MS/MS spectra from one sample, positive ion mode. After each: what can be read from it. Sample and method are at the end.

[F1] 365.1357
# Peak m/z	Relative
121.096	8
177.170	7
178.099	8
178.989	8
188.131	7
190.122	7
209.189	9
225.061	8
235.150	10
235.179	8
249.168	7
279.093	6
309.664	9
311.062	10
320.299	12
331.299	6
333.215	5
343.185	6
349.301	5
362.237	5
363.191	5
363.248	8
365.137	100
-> Best ion formula, uncertain: C20H22NaO5+. Another ion of the same compound would help confirm this. Elutes at 475 s.

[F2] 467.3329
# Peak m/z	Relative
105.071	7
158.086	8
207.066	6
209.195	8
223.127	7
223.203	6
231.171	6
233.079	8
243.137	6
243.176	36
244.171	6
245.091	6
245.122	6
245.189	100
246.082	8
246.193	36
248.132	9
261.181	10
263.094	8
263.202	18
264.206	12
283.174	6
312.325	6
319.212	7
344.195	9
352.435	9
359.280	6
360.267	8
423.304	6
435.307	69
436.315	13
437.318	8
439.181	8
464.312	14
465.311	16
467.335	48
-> Neutral losses: CH4O to 435.307. Low-mass fragments fit 105.071 C8H9+. Elutes at 497 s.

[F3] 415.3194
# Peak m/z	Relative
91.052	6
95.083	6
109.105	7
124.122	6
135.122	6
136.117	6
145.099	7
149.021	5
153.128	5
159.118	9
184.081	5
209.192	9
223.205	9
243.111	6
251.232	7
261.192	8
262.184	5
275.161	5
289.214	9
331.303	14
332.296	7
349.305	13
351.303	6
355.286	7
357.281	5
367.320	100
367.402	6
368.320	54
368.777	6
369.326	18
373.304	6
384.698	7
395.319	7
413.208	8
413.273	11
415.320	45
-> Best ion formula, uncertain: C27H43O3+. The call may need more than this one scan. Elutes at 508 s.

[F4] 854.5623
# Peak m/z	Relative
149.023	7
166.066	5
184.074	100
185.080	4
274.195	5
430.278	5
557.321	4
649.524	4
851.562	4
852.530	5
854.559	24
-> Best ion formula, uncertain: C48H82NNaO8P+. Another ion of the same compound would help confirm this. Elutes at 569 s.

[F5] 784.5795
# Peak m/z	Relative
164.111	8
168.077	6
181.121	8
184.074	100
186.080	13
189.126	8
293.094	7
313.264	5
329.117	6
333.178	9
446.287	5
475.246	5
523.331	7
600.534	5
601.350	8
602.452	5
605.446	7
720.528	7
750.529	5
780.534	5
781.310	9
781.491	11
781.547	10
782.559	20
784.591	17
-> C44H83NO8P+; most likely C44H82NO8P as [M+H]+. No structure assigned. Elutes at 581 s.

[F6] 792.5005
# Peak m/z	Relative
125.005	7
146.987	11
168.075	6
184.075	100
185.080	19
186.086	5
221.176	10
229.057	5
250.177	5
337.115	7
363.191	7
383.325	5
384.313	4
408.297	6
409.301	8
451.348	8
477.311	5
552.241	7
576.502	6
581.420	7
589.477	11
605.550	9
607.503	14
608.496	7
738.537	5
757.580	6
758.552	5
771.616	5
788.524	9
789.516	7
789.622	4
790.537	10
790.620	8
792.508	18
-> Best ion formula, uncertain: C40H75NO12P+. Class: Glycerophospholipids. Elutes at 582 s.

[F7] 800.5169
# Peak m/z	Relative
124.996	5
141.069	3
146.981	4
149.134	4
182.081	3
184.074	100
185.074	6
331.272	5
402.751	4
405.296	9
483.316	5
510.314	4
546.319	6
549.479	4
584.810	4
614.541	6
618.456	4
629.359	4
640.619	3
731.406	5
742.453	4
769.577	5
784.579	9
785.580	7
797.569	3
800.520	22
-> Best ion formula, uncertain: C44H76NNaO8P+. Class: Glycerophospholipids. Another ion of the same compound would help confirm this. Elutes at 582 s.

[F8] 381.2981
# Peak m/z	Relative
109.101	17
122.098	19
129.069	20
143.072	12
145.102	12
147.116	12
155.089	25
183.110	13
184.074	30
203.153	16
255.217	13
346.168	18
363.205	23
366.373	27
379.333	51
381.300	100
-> Low-mass fragments fit 145.102 C11H13+, 122.098 C8H12N+, 109.101 C8H13+. Elutes at 584 s.

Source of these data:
Sample origin: Tunicata
Instrument: Bruker Maxis qTOF
Preparation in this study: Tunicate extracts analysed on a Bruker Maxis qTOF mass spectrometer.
Material: tunicate extract
Setting: South Africa marine collection
Method: Bruker Maxis qTOF
Study: South African Tunicate Collection
MassIVE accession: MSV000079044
